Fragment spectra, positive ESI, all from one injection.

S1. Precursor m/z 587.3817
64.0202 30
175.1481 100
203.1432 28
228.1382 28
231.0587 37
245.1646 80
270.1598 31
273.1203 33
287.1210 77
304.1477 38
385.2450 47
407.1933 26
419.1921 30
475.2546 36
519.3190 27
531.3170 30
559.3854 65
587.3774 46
No annotation. It comes off at 10.9 min.

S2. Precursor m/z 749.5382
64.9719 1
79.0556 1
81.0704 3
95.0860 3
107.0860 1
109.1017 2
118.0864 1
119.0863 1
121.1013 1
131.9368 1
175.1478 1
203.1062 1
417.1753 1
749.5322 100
Fragments with one fitting formula: 119.0863 C9H11+, 118.0864 C5H12NO2+, 109.1017 C8H13+, 107.0860 C8H11+, 95.0860 C7H11+, 81.0704 C6H9+. It comes off at 10.9 min.

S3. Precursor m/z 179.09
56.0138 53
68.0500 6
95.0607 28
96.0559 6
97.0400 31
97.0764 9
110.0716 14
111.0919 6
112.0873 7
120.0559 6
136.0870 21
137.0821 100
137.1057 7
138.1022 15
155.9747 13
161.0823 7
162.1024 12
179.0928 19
Fragments with one fitting formula: 137.0821 C6H9N4+, 112.0873 C5H10N3+, 111.0919 C6H11N2+, 110.0716 C5H8N3+, 97.0764 C5H9N2+, 97.0400 C4H5N2O+, 96.0559 C4H6N3+, 95.0607 C5H7N2+, 68.0500 C4H6N+, 56.0138 C2H2NO+. It comes off at 10.9 min.

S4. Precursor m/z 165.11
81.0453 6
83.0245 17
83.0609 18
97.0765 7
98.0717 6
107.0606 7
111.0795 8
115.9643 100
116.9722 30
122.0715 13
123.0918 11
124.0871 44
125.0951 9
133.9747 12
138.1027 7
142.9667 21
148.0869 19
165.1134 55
Fragments with one fitting formula: 98.0717 C4H8N3+, 97.0765 C5H9N2+, 83.0609 C4H7N2+. It comes off at 10.9 min.

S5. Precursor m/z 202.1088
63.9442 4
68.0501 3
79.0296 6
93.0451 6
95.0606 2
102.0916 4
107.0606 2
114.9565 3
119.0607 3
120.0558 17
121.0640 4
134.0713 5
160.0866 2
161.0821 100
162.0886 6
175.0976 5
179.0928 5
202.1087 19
Fragments with one fitting formula: 161.0821 C8H9N4+, 134.0713 C7H8N3+, 120.0558 C6H6N3+, 93.0451 C5H5N2+, 79.0296 C4H3N2+. It comes off at 10.9 min.

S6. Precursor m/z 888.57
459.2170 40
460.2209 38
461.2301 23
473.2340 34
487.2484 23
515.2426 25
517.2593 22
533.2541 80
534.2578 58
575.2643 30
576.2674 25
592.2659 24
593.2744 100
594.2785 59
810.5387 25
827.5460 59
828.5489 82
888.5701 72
C55H75N4O6+; most likely C55H74N4O6 as [M+H]+. No structure assigned. Class: Tetrapyrroles and derivatives. The selected precursor is its M+1 isotope peak. It comes off at 10.9 min.

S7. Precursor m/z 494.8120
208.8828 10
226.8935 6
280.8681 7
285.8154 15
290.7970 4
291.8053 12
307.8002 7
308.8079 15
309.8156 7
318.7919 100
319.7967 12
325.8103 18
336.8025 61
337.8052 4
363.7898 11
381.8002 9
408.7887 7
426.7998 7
Likely inorganic or metal-containing ion. It comes off at 10.9 min.

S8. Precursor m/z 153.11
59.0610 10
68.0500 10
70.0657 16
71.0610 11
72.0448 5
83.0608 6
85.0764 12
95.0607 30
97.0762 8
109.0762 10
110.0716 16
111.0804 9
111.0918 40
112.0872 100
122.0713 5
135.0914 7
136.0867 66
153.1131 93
Fragments with one fitting formula: 85.0764 C4H9N2+, 71.0610 C3H7N2+, 70.0657 C4H8N+, 59.0610 C2H7N2+. It comes off at 10.9 min.

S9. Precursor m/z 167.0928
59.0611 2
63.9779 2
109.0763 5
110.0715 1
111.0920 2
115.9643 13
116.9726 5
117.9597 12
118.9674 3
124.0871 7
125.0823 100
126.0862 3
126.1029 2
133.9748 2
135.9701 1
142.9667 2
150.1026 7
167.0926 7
Fragments with one fitting formula: 125.0823 C5H9N4+, 124.0871 C6H10N3+. It comes off at 10.9 min.

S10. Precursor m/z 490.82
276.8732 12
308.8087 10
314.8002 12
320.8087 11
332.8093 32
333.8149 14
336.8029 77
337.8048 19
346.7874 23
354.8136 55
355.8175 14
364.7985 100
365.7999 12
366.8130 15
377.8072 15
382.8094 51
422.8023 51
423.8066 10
Likely inorganic or metal-containing ion. It comes off at 10.9 min.

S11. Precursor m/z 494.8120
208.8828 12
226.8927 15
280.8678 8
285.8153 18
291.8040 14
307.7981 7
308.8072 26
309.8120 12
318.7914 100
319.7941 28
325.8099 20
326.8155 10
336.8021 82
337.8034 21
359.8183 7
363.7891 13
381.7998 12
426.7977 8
Likely inorganic or metal-containing ion. It comes off at 10.9 min.

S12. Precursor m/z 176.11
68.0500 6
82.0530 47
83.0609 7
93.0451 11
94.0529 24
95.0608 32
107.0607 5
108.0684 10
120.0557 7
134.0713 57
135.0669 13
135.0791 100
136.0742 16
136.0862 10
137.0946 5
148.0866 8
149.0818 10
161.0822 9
Not annotated. It comes off at 10.9 min.

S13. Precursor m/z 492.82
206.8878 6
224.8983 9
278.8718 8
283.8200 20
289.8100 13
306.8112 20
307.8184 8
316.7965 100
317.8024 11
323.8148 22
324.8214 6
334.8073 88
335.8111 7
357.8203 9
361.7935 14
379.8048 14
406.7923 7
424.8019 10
Likely inorganic or metal-containing ion. It comes off at 10.9 min.

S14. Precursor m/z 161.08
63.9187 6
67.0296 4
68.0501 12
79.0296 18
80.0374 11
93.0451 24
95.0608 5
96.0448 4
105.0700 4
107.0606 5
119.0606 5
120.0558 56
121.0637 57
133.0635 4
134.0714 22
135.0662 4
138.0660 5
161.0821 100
Fragments with one fitting formula: 107.0606 C6H7N2+, 96.0448 C5H6NO+, 95.0608 C5H7N2+, 93.0451 C5H5N2+, 79.0296 C4H3N2+, 68.0501 C4H6N+, 67.0296 C3H3N2+. It comes off at 10.9 min.

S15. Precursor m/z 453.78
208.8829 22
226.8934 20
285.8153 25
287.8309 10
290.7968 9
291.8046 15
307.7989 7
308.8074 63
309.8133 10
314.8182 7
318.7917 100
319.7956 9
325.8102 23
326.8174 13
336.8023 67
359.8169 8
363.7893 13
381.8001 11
Likely inorganic or metal-containing ion. It comes off at 10.9 min.

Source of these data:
Species: Euphorbiaceae
Instrument: Q-Exactive Plus
Preparation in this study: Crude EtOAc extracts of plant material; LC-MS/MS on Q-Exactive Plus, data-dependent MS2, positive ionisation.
Setting: New Caledonia
Material: plant crude extract
Method: Q-Exactive Plus, ddMS2, positive mode
Extract: ethyl acetate
Title: New Caledonian Euphorbiaceae part2
Accession: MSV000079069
